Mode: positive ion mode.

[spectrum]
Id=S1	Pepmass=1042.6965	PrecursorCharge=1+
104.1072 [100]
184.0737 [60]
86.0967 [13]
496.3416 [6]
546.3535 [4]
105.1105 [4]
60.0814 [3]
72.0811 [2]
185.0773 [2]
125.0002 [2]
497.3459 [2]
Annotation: Low-mass fragments fit 104.1072 C5H14NO+, 86.0967 C5H12N+. Often a marker: 104.1072 (choline); isomers are possible. No confident formula. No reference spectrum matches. Elutes at 378 s.

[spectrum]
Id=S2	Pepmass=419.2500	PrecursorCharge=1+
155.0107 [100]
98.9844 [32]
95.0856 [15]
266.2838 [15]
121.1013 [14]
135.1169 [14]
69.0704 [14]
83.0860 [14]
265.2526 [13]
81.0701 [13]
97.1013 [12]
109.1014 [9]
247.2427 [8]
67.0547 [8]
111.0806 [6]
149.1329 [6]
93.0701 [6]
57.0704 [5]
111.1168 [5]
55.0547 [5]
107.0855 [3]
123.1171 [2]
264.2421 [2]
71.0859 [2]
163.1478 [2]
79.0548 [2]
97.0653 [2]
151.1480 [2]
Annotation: Low-mass fragments fit 149.1329 C11H17+, 135.1169 C10H15+, 121.1013 C9H13+, 111.1168 C8H15+, 111.0806 C7H11O+, 109.1014 C8H13+, 97.1013 C7H13+, 95.0856 C7H11+, 93.0701 C7H9+, 83.0860 C6H11+, 81.0701 C6H9+, 69.0704 C5H9+, 67.0547 C5H7+, 57.0704 C4H9+. No confident formula. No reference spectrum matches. Elutes at 381 s.

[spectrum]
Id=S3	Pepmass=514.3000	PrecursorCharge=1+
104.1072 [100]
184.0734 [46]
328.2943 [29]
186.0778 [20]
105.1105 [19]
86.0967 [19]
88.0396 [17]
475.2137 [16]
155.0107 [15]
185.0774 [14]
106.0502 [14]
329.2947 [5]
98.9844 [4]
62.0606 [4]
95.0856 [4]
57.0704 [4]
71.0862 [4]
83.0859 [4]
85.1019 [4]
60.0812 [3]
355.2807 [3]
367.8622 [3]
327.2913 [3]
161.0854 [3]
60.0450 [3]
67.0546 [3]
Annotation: Low-mass fragments fit 106.0502 C3H8NO3+, 104.1072 C5H14NO+, 88.0396 C3H6NO2+, 86.0967 C5H12N+. Often a marker: 104.1072 (choline); isomers are possible. No confident formula. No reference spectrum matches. Elutes at 394 s.

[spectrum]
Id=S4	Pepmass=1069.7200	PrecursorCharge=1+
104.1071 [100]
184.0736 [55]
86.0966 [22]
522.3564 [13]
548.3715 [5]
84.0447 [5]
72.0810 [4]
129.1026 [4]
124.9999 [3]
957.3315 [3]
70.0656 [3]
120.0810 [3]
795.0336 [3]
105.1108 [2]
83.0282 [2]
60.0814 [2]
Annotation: Probably LPC 18:0, C26H54NO7P, as [2M+Na]+. Another ion of the same compound would help confirm this. Elutes at 396 s.
Assigned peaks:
72.0810 C4H10N+
84.0447 C4H6NO+
86.0966 C5H12N+
104.1071 C5H14NO+

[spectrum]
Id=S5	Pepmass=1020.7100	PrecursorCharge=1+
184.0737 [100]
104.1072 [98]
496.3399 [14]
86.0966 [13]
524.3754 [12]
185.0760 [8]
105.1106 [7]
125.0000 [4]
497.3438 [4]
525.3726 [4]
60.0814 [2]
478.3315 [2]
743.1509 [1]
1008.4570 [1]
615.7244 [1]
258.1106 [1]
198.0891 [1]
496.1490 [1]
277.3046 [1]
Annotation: Low-mass fragments fit 104.1072 C5H14NO+, 86.0966 C5H12N+. Often a marker: 104.1072 (choline); isomers are possible. No confident formula. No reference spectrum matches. Elutes at 412 s.

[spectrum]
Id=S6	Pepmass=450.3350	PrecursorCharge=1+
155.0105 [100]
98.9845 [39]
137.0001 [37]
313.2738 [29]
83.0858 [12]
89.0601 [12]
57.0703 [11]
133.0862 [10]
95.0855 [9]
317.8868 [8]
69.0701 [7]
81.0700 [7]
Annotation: Best ion formula, uncertain: C23H49NO5P+. Another ion of the same compound would help confirm this. Elutes at 418 s.
Assigned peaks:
57.0703 C4H9+
69.0701 C5H9+
81.0700 C6H9+
83.0858 C6H11+
95.0855 C7H11+
98.9845 H4O4P+
137.0001 C3H6O4P+
155.0105 C3H8O5P+

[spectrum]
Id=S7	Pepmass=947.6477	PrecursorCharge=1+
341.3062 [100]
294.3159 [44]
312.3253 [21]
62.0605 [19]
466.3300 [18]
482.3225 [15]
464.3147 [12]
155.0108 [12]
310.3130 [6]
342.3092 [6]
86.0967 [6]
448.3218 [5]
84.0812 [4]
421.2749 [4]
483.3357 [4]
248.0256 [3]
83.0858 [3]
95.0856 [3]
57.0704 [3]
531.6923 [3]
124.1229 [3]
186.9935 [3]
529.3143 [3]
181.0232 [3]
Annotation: Low-mass fragments fit 86.0967 C5H12N+, 62.0605 C2H8NO+. No confident formula. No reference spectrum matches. Elutes at 421 s.

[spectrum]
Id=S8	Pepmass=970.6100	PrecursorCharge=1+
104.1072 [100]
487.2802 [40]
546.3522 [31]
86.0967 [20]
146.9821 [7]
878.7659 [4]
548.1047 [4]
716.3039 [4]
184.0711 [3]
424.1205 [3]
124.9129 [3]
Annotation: Low-mass fragments fit 104.1072 C5H14NO+, 86.0967 C5H12N+. Often a marker: 104.1072 (choline); isomers are possible. No confident formula. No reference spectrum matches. Elutes at 429 s.

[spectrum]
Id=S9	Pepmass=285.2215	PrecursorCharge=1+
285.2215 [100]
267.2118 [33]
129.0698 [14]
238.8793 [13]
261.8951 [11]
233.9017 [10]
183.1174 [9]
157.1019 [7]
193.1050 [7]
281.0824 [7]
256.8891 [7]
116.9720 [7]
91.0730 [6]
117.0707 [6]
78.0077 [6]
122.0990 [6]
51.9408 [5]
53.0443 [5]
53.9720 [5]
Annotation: Composition C20H29O+; not identified further. Elutes at 446 s.

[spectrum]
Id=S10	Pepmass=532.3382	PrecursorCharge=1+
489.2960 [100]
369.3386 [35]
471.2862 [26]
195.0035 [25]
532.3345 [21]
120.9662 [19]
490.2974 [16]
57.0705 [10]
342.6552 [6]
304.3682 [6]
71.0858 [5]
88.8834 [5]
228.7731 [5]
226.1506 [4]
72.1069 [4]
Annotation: Tentatively the lipid LPE 20:0 (C25H52NO7P, [M+Na]+). Elutes at 447 s.
Assigned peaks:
57.0705 C4H9+
71.0858 C5H11+
195.0035 C3H9NaO6P+
471.2862 C23H45NaO6P+
489.2960 C23H47NaO7P+
532.3345 C25H52NNaO7P+ (precursor)

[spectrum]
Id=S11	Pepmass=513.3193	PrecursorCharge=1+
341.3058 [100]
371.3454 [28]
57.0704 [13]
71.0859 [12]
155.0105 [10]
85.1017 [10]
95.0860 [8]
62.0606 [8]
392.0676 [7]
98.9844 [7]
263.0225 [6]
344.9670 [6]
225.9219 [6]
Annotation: Tentatively the lipid LPG 18:0 (C24H49O9P, [M+H]+). Elutes at 450 s.
Assigned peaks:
57.0704 C4H9+
71.0859 C5H11+
85.1017 C6H13+
95.0860 C7H11+
98.9844 H4O4P+
155.0105 C3H8O5P+
341.3058 C21H41O3+

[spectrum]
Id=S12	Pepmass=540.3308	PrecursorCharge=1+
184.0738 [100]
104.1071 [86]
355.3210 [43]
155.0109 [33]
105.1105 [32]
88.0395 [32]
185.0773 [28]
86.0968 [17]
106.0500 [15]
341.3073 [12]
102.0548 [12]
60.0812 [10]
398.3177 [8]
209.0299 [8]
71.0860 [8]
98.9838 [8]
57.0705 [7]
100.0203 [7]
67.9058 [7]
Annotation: Tentatively the lipid LPS 19:0 (C25H50NO9P, [M+H]+). Elutes at 450 s.
Assigned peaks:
57.0705 C4H9+
60.0812 C3H10N+
71.0860 C5H11+
86.0968 C5H12N+
88.0395 C3H6NO2+
98.9838 H4O4P+
102.0548 C4H8NO2+
104.1071 C5H14NO+
106.0500 C3H8NO3+
155.0109 C3H8O5P+
184.0738 C5H15NO4P+
341.3073 C24H39N+•
355.3210 C22H43O3+

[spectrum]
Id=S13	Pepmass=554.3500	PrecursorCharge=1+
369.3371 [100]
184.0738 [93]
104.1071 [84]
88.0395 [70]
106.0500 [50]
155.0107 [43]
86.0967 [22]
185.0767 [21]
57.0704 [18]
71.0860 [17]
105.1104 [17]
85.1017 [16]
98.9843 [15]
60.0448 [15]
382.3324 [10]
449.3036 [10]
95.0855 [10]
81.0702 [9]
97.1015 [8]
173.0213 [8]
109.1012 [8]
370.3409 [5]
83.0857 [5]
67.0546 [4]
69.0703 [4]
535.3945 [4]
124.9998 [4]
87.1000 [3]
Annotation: Low-mass fragments fit 109.1012 C8H13+, 106.0500 C3H8NO3+, 104.1071 C5H14NO+, 97.1015 C7H13+, 95.0855 C7H11+, 88.0395 C3H6NO2+, 86.0967 C5H12N+, 85.1017 C6H13+, 81.0702 C6H9+, 71.0860 C5H11+, 60.0448 C2H6NO+, 57.0704 C4H9+. Often a marker: 104.1071 (choline); isomers are possible. No confident formula. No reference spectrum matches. Elutes at 460 s.

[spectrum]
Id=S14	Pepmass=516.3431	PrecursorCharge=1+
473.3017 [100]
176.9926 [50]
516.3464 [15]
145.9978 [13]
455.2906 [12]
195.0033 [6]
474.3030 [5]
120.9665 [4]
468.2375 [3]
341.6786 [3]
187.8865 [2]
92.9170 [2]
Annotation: Probably LPE O-20:1, C25H52NO6P, as [M+Na]+. Elutes at 461 s.
Assigned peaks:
145.9978 C2H6NNaO3P+
176.9926 C3H7NaO5P+
195.0033 C3H9NaO6P+
455.2906 C23H45NaO5P+
473.3017 C23H47NaO6P+
516.3464 C25H52NNaO6P+ (precursor)

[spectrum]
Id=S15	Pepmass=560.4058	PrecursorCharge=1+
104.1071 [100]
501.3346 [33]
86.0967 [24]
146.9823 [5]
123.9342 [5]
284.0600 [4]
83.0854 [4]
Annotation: Probably LPC O-20:0, C28H60NO6P, as [M+Na]+. Elutes at 474 s.
Assigned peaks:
86.0967 C5H12N+
104.1071 C5H14NO+
146.9823 C2H5NaO4P+
501.3346 C25H51NaO6P+

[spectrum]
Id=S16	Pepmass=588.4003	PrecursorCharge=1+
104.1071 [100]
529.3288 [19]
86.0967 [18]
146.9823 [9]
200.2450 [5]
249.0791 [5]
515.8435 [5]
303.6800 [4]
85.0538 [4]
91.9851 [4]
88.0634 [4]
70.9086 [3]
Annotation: Tentatively the lipid LPC 21:0 (C29H60NO7P, [M+Na]+). Elutes at 475 s.
Assigned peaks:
86.0967 C5H12N+
104.1071 C5H14NO+
146.9823 C2H5NaO4P+
529.3288 C26H51NaO7P+

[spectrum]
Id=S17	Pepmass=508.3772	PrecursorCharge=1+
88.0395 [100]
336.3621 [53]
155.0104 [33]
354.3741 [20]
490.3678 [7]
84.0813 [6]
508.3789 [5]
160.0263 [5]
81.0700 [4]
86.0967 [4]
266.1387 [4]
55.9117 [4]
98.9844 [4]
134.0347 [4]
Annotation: Tentatively the lipid LPE O-21:1 (C26H54NO6P, [M+H]+). Elutes at 482 s.
Assigned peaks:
81.0700 C6H9+
84.0813 C5H10N+
86.0967 C5H12N+
88.0395 C3H6NO2+
155.0104 C3H8O5P+
336.3621 C23H46N+
354.3741 C23H48NO+
490.3678 C26H53NO5P+
508.3789 C26H55NO6P+ (precursor)

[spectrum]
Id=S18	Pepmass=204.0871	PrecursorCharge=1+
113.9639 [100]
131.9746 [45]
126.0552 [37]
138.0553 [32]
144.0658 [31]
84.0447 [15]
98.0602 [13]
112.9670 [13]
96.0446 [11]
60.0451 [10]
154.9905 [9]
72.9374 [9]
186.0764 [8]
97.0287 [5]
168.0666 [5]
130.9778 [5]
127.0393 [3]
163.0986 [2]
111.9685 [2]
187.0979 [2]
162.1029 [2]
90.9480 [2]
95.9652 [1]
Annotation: Tentatively N-acetylglucosamine, CC(=O)NC1C(O)OC(CO)C(O)C1O (C8H15NO6, [M+H-H2O]+). Much of the strong signal is not assigned to this ion. Elutes at 504 s.

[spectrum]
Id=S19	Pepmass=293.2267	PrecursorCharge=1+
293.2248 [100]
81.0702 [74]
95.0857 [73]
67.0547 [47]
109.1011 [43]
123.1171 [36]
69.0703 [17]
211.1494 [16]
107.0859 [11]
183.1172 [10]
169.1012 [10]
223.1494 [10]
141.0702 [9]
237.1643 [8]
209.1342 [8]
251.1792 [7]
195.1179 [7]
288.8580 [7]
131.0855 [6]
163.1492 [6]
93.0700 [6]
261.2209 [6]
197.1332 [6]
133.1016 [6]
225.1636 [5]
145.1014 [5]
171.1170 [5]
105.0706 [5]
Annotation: Neutral losses: C3H6 to 251.1792, C4H8 to 237.1643. Formula candidates: C22H29+ (score 0.84, explains 85%). If C22H29+: fragments: 251.1792 C19H23+, 237.1643 C18H21+, 225.1636 C17H21+, 223.1494 C17H19+, 211.1494 C16H19+, 197.1332 C15H17+, 195.1179 C15H15+, 183.1172 C14H15+, 171.1170 C13H15+, 169.1012 C13H13+, 163.1492 C12H19+, 145.1014 C11H13+, 141.0702 C11H9+, 133.1016 C10H13+, 131.0855 C10H11+, 123.1171 C9H15+, 109.1011 C8H13+, 107.0859 C8H11+, 105.0706 C8H9+, 95.0857 C7H11+, 93.0700 C7H9+, 81.0702 C6H9+, 69.0703 C5H9+, 67.0547 C5H7+. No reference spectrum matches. Elutes at 516 s.

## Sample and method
Sample origin: Mus musculus
Mass spectrometer: Q Exactive
Material: duodenum
Extract: methanol-water (1:1)
Method: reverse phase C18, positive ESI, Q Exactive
Dataset: ABX 3D Mouse Plates 1-16
